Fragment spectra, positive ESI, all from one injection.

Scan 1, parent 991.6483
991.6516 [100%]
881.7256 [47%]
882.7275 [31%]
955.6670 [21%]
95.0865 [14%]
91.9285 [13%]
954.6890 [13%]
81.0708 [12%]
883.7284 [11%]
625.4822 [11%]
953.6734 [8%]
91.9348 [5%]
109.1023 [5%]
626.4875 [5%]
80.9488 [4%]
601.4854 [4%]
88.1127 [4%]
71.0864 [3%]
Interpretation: By mass alone: 109.1023 C8H13+, 95.0865 C7H11+, 88.1127 C5H14N+, 81.0708 C6H9+, 71.0864 C5H11+. tR 931 s.

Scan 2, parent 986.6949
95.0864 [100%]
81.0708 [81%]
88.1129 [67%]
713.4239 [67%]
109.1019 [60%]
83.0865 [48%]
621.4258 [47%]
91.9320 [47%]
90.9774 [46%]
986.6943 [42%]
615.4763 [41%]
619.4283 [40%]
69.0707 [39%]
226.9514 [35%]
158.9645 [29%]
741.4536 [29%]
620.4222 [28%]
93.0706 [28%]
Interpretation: By mass alone: 109.1019 C8H13+, 95.0864 C7H11+, 93.0706 C7H9+, 88.1129 C5H14N+, 83.0865 C6H11+, 81.0708 C6H9+, 69.0707 C5H9+. tR 931 s.

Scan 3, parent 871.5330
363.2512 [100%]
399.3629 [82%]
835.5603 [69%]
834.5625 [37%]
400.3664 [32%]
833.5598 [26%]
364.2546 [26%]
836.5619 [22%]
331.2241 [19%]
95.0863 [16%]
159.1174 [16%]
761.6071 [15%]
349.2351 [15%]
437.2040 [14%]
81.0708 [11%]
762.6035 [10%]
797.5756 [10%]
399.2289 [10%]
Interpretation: Precursor loses HCl to 835.5603. By mass alone: 159.1174 C12H15+, 95.0863 C7H11+, 81.0708 C6H9+. tR 932 s.

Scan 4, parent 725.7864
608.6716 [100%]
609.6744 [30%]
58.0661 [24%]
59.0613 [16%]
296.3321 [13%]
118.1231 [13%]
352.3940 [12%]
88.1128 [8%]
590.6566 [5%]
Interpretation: By mass alone: 118.1231 C6H16NO+, 88.1128 C5H14N+, 59.0613 C2H7N2+, 58.0661 C3H8N+. tR 933 s.

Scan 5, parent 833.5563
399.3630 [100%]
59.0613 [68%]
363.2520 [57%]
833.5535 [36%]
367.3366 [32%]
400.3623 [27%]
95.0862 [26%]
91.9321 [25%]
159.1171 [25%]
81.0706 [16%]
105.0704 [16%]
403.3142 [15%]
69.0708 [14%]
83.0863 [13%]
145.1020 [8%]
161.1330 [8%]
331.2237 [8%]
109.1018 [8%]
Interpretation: By mass alone: 161.1330 C12H17+, 159.1171 C12H15+, 145.1020 C11H13+, 109.1018 C8H13+, 105.0704 C8H9+, 95.0862 C7H11+, 83.0863 C6H11+, 81.0706 C6H9+, 69.0708 C5H9+, 59.0613 C2H7N2+. tR 933 s.

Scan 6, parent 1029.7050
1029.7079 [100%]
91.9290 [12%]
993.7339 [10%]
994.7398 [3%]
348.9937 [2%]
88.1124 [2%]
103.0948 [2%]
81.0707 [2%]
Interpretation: Precursor loses HCl to 993.7339. By mass alone: 88.1124 C5H14N+, 81.0707 C6H9+. tR 934 s.

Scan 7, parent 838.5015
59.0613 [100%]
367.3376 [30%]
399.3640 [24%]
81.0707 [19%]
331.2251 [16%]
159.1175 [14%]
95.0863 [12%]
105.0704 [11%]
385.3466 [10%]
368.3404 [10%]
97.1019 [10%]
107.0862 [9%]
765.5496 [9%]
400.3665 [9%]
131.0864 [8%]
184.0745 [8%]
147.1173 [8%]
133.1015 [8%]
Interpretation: By mass alone: 159.1175 C12H15+, 147.1173 C11H15+, 133.1015 C10H13+, 131.0864 C10H11+, 107.0862 C8H11+, 105.0704 C8H9+, 97.1019 C7H13+, 95.0863 C7H11+, 81.0707 C6H9+, 59.0613 C2H7N2+. tR 936 s.

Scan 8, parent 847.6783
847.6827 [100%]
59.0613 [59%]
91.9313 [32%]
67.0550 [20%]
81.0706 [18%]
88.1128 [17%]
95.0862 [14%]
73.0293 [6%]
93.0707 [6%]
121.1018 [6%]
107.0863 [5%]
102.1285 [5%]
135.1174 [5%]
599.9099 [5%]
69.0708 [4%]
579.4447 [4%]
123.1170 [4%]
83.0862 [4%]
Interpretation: Tentative composition C53H92NaO6+. tR 937 s.

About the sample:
Source: Homo sapiens
Instrument: Q-Exactive
Preparation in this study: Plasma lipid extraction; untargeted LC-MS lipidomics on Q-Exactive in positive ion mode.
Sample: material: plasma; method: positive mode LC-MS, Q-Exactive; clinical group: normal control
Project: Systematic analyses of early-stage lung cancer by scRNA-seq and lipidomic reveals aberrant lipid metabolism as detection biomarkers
